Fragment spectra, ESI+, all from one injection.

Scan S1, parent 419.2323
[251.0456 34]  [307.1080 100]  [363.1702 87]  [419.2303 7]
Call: Tentatively CC(C)(C)c1ccc(OP(=O)(O)Oc2ccccc2C(C)(C)C)c(C(C)(C)C)c1 or a related isomer (C24H35O4P, [M+H]+). Likely class: Organic phosphoric acids and derivatives. Elutes at 2.9 min.
Candidates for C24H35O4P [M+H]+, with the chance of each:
- 20% CC(C)(C)c1ccc(OP(=O)(O)Oc2ccccc2C(C)(C)C)c(C(C)(C)C)c1
- 5% CC(C)(C)c1ccc(OP(=O)(O)Oc2ccc(C(C)(C)C)cc2C(C)(C)C)cc1 (in silico)
- 75% something else
Peak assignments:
- 251.0456 C12H12O4P+
- 307.1080 C16H20O4P+
- 363.1702 C20H28O4P+ loss of C4H8
- 419.2303 C24H36O4P+ precursor

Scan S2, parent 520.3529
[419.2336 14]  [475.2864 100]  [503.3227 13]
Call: Best ion formula, uncertain: C30H51NO4P+. This scan alone may not settle the call. Elutes at 2.9 min.

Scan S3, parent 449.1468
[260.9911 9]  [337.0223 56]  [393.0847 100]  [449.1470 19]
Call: Best ion formula, uncertain: C19H31O8P2+. This scan alone may not settle the call. Elutes at 2.9 min.
Candidates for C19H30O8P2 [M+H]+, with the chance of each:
- 32% CC(C)(C)c1ccc(OP2(=O)OCC3(COP(=O)(O)OC3)CO2)c(C(C)(C)C)c1
- 68% something else
Peak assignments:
- 260.9911 C5H11O8P2+
- 337.0223 C11H15O8P2+
- 393.0847 C15H23O8P2+ loss of C4H8
- 449.1470 C19H31O8P2+ precursor

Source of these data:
Organism: Homo sapiens
Instrument: LTQ Orbitrap Velos
Method: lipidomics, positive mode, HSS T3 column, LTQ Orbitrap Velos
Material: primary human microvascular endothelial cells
Treatment: mock infection
Time: 12 h
Extract: MPLEx chloroform phase (lipids)
Project: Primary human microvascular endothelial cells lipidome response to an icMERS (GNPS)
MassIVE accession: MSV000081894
